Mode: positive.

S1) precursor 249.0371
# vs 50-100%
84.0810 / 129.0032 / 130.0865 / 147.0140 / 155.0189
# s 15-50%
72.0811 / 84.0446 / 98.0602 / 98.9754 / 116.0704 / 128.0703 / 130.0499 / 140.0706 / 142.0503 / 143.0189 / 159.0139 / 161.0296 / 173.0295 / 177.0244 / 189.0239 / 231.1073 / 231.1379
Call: Fragments with one fitting formula: 142.0503 C6H8NO3+, 130.0499 C5H8NO3+, 116.0704 C5H10NO2+, 98.0602 C5H8NO+, 84.0446 C4H6NO+, 72.0811 C4H10N+. Eluted at 0.3 min.

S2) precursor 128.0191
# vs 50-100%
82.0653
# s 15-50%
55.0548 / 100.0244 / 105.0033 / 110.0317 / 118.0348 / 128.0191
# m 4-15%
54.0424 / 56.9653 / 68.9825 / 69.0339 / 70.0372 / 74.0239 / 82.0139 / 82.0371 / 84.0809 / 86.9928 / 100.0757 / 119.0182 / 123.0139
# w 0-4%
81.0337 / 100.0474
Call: Likely magnesium adduct ion: MgC3H6NO3+. Eluted at 0.2 min.

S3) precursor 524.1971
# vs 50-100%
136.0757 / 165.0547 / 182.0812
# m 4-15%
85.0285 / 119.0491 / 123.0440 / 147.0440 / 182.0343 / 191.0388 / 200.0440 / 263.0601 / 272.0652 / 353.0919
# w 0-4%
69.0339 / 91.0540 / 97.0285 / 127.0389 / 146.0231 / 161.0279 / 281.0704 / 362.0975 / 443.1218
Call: Fragments with one fitting formula: 136.0757 C8H10NO+, 123.0440 C7H7O2+, 85.0285 C4H5O2+. Eluted at 0.4 min.

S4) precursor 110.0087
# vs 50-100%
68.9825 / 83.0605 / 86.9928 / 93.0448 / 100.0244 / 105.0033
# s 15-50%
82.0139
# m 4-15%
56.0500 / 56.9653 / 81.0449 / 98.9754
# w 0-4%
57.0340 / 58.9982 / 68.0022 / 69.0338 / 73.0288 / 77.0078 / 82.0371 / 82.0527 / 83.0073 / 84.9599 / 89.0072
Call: Likely magnesium adduct ion: MgC3H4NO2+. Eluted at 0.2 min.

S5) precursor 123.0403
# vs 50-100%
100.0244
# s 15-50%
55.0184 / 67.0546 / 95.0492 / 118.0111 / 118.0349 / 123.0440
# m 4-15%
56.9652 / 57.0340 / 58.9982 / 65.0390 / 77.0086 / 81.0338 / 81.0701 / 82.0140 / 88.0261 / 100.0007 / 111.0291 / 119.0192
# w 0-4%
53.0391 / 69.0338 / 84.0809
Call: Likely magnesium adduct ion: MgC4H7N2O+. Eluted at 0.2 min.

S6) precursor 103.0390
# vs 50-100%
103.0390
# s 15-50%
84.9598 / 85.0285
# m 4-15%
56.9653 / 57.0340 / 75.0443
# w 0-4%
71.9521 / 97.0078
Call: Ion C4H7O3+, likely [M+H]+ of C4H6O3; structure open. Eluted at 0.1 min.

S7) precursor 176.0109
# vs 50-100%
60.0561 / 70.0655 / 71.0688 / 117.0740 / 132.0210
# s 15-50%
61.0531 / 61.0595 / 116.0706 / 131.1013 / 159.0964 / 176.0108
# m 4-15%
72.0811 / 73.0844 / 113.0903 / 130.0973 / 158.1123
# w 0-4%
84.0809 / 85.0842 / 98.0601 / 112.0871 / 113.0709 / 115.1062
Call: Best ion formula, uncertain: C7H7KNO2+. Another ion of the same compound would help confirm this. Much of the strong signal is not assigned to this ion. Eluted at 0.3 min.

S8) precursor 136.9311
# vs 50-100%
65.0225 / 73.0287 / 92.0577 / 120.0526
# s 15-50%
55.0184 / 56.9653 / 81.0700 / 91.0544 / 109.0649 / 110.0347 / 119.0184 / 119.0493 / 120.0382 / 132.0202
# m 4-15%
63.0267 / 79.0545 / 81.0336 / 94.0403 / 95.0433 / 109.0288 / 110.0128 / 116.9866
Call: Losses from the precursor: HPO3 to 56.9653. Eluted at 0.3 min.

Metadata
Source given for the study: environmental samples
MS platform: Q Exactive
Study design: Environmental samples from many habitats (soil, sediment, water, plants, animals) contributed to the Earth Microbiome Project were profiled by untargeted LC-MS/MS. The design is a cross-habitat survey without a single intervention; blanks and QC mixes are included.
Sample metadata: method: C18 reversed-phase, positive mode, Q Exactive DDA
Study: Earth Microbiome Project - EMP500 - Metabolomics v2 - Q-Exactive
